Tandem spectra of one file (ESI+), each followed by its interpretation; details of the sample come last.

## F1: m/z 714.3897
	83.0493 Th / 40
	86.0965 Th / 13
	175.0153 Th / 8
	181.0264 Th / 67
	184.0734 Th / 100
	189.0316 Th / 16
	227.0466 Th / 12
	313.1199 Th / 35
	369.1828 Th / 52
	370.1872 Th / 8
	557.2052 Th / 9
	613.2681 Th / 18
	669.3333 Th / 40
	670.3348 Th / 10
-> Mass differences fit C2H7N to 669.3333. By mass alone: 86.0965 C5H12N+, 83.0493 C5H7O+. No formula scored well. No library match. RT 8.0 min.

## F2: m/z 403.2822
	52.0041 Th / 4
	55.0008 Th / 4
	72.0338 Th / 5
	81.0698 Th / 4 [C6H9+]
	129.0185 Th / 9 [C5H5O4+]
	147.0220 Th / 4
	184.0730 Th / 16 [C9H12O4+•]
	185.0811 Th / 7 [C9H13O4+]
	251.8152 Th / 4
	299.9793 Th / 5
	324.0180 Th / 4
	385.2723 Th / 75 [C23H38NaO3+]
	386.2765 Th / 10
	403.2815 Th / 100 [precursor]
-> Tentative composition C23H40NaO4+. Confidence 0.63. RT 8.0 min.

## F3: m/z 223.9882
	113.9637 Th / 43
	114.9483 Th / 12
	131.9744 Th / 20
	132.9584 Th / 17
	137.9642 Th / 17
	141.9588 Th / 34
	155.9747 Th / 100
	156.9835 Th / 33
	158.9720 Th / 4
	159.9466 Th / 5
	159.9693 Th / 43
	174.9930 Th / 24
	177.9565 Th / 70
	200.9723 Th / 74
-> Likely inorganic or metal-containing ion. Confidence 0.80. RT 8.1 min.

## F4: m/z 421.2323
	57.0703 Th / 5 [C4H9+]
	71.0858 Th / 4
	81.0700 Th / 4
	85.1013 Th / 3
	95.0855 Th / 4
	97.1011 Th / 3
	98.9842 Th / 8
	116.9923 Th / 3
	155.0104 Th / 28
	349.2116 Th / 100 [C15H35NaO5P+]
	350.2151 Th / 12
	421.2326 Th / 92 [precursor]
-> Tentative composition C18H39NaO7P+. This scan alone may not settle the call. Confidence 0.74. RT 8.1 min.
Possible structures for C18H39O7P [M+Na]+ (probability): Tri(butoxyethyl)phosphate, CCCCOCCOP(=O)(OCCOCCCC)OCCOCCCC: 0.11; not listed: 0.89

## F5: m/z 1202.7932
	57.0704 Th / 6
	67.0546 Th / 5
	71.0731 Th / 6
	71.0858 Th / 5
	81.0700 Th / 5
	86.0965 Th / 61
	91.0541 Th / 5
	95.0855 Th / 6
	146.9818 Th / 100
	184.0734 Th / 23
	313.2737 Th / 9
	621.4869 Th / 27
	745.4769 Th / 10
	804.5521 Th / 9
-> By mass alone: 95.0855 C7H11+, 86.0965 C5H12N+, 81.0700 C6H9+, 71.0858 C5H11+, 67.0546 C5H7+, 57.0704 C4H9+. No formula scored well. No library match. RT 8.1 min.

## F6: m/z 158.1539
	57.0704 Th / 10 [C4H9+]
	90.9767 Th / 9
	102.0913 Th / 37 [C5H12NO+]
	112.1121 Th / 3 [C7H14N+]
	117.9595 Th / 5
	128.9511 Th / 2
	135.9702 Th / 2
	146.9612 Th / 2
	158.1540 Th / 100 [precursor]
-> C9H20NO+; most likely C9H19NO as [M+H]+. No structure assigned. Confidence 0.88. RT 8.1 min.

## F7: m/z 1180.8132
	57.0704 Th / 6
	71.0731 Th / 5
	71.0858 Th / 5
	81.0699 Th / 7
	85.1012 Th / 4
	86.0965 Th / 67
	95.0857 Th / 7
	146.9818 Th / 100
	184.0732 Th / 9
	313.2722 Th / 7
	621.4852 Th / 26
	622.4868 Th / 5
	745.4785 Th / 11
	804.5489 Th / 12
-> By mass alone: 95.0857 C7H11+, 86.0965 C5H12N+, 81.0699 C6H9+, 71.0858 C5H11+, 57.0704 C4H9+. No formula scored well. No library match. RT 8.1 min.

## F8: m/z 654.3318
	57.0703 Th / 41 [C4H9+]
	83.0492 Th / 18 [C5H7O+]
	91.0543 Th / 5 [C7H7+]
	147.1168 Th / 33 [C11H15+]
	239.0467 Th / 12 [C11H12O4P+]
	337.0234 Th / 72 [C11H15O8P2+]
	393.0865 Th / 36 [C15H23O8P2+]
	469.1177 Th / 16 [C21H27O8P2+]
	525.1800 Th / 51 [C25H35O8P2+]
	526.1837 Th / 6
	581.2432 Th / 100 [C29H43O8P2+]
	582.2466 Th / 16
	637.3056 Th / 69 [C33H51O8P2+]
	638.3092 Th / 11
-> [M+NH4]+ of C33H50O8P2; best candidate, uncertain: CC(C)(C)c1ccc(OP2(=O)OCC3(CO2)COP(=O)(Oc2ccc(C(C)(C)C)cc2C(C)(C)C)OC3)c(C(C)(C)C)c1. Confidence 0.64. RT 8.1 min.
Possible structures for C33H50O8P2 [M+NH4]+ (probability): CC(C)(C)c1ccc(OP2(=O)OCC3(CO2)COP(=O)(Oc2ccc(C(C)(C)C)cc2C(C)(C)C)OC3)c(C(C)(C)C)c1: 0.64; not listed: 0.36
